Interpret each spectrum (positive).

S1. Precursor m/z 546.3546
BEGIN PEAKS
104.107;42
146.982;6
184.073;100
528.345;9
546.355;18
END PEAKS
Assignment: Probably LPC 20:3, C28H52NO7P, as [M+H]+. RT 438 s.
Assigned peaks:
  m/z 104.107 C5H14NO+
  m/z 184.073 C5H15NO4P+
  m/z 528.345 C28H51NO6P+ (loss of H2O)
  m/z 546.355 precursor

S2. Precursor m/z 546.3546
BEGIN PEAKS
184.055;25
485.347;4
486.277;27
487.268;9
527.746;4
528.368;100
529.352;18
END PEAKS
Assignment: Composition C28H53NO7P+; not identified further. A better scan would help confirm this. Much of the strong signal is not assigned to this ion. RT 439 s.

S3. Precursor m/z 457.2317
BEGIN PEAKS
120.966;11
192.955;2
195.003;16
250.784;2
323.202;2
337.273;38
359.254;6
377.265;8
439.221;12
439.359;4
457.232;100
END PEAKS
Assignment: Neutral losses: H2O to 439.221, HPO3 to 377.265, H3PO4 to 359.254. No confident formula. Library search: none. RT 423 s.

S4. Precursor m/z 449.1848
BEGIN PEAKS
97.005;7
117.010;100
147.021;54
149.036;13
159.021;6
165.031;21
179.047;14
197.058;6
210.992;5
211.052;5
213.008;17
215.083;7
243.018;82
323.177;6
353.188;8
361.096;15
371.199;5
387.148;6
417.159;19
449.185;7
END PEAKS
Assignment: Tentative composition C20H35O7P2+. RT 386 s.
Assigned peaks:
  m/z 97.005 CH6O3P+
  m/z 147.021 C5H8O3P+
  m/z 149.036 C5H10O3P+
  m/z 159.021 C6H8O3P+
  m/z 165.031 C5H10O4P+
  m/z 179.047 C6H12O4P+
  m/z 210.992 C5H9O5P2+
  m/z 211.052 C10H12O3P+
  m/z 213.008 C5H11O5P2+
  m/z 215.083 C10H16O3P+
  m/z 243.018 C6H13O6P2+
  m/z 323.177 C18H28O3P+ (loss of C2H7O4P)
  m/z 353.188 C19H30O4P+ (loss of CH5O3P)
  m/z 361.096 C15H23O6P2+ (loss of C5H12O)
  m/z 387.148 C18H29O5P2+ (loss of C2H6O2)
  m/z 417.159 C19H31O6P2+ (loss of CH4O)
  m/z 449.185 precursor

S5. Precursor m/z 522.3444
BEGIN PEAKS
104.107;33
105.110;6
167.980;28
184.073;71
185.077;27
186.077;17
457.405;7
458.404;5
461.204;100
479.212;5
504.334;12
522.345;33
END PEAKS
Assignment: Neutral losses: H2O to 504.334. Low-mass fragments fit 104.107 C5H14NO+. Often a marker: 104.107 (choline); isomers are possible. No confident formula. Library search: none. RT 414 s.

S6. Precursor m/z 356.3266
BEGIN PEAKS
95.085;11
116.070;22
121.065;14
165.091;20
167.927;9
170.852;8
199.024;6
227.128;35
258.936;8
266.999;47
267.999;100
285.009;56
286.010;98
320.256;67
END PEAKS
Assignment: Low-mass fragments fit 121.065 C8H9O+, 116.070 C5H10NO2+, 95.085 C7H11+. No confident formula. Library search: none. RT 379 s.

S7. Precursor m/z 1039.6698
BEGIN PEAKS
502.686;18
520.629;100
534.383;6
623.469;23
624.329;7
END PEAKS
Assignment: Tentative composition C52H101N2O14P2+. A better scan would help confirm this. Much of the strong signal is not assigned to this ion. RT 406 s.

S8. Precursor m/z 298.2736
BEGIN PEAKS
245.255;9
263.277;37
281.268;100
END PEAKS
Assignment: Composition C18H36NO2+; not identified further. A better scan would help confirm this. Much of the strong signal is not assigned to this ion. RT 381 s.

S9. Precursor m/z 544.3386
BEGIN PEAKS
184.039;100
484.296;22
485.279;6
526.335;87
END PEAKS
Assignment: A weak lead: LPC 20:4, C28H50NO7P, [M+H]+. A better scan would help confirm this. RT 389 s.
Assigned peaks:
  m/z 184.039 C11H6NO2+
  m/z 484.296 C26H45O6P+•

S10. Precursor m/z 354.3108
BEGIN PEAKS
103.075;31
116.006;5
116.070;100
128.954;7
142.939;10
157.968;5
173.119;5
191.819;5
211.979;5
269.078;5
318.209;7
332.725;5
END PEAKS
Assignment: Low-mass fragments fit 116.070 C5H10NO2+. Tentative formulas, best first: C20H40N3O2+, score 0.28. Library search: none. RT 372 s.

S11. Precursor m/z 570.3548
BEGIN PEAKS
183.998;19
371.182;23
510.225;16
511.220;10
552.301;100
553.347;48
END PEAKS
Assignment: Composition C30H53NO7P+; not identified further. A better scan would help confirm this. Much of the strong signal is not assigned to this ion. RT 436 s.

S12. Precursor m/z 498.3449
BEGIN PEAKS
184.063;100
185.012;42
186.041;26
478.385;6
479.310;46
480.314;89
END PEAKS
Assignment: Tentative composition C24H51NO7P+. What was isolated is the M+2 isotope of that ion. RT 433 s.

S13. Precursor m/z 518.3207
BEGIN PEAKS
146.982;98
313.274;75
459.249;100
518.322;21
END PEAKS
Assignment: A weak lead: LPC 16:0, C24H50NO7P, [M+Na]+. RT 429 s.
Assigned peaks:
  m/z 146.982 C2H5NaO4P+
  m/z 313.274 C19H37O3+
  m/z 459.249 C21H41NaO7P+ (loss of C3H9N)
  m/z 518.322 precursor

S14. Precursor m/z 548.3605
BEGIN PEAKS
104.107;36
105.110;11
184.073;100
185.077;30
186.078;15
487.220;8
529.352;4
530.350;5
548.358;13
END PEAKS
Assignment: A weak lead: LPC 20:3, C28H52NO7P, [M+H]+. What was isolated is the M+2 isotope of that ion. RT 434 s.

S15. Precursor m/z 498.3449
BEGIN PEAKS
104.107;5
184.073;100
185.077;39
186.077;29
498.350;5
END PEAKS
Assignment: Tentative composition C24H51NO7P+. What was isolated is the M+2 isotope of that ion. RT 432 s.

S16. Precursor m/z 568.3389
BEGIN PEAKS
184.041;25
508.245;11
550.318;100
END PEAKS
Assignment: Composition C30H51NO7P+; not identified further. A better scan would help confirm this. Much of the strong signal is not assigned to this ion. RT 383 s.

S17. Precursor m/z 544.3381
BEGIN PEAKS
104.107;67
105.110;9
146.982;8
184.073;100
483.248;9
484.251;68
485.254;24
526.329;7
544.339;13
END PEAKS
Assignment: Probably LPC 20:4, C28H50NO7P, as [M+H]+. RT 408 s.
Assigned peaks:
  m/z 104.107 C5H14NO+
  m/z 184.073 C5H15NO4P+
  m/z 526.329 C28H49NO6P+ (loss of H2O)
  m/z 544.339 precursor

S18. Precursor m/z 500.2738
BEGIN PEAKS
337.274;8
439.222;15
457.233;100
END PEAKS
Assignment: A weak lead: LPE 18:2, C23H44NO7P, [M+Na]+. RT 418 s.
Assigned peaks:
  m/z 337.274 C21H37O3+ (loss of C2H7NNaO4P)
  m/z 439.222 C21H37NaO6P+ (loss of C2H7NO)
  m/z 457.233 C21H39NaO7P+ (loss of C2H5N)

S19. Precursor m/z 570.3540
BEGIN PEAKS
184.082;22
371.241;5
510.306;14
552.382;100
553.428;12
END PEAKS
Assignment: Composition C30H53NO7P+; not identified further. A better scan would help confirm this. Much of the strong signal is not assigned to this ion. RT 415 s.

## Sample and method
Species: Homo sapiens
Preparation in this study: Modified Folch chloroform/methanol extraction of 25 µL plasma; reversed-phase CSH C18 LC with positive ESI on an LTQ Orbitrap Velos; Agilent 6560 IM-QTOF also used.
Sample: method: LC-MS positive mode, Orbitrap Velos, CSH column; material: plasma; extract: modified Folch chloroform/methanol
Project: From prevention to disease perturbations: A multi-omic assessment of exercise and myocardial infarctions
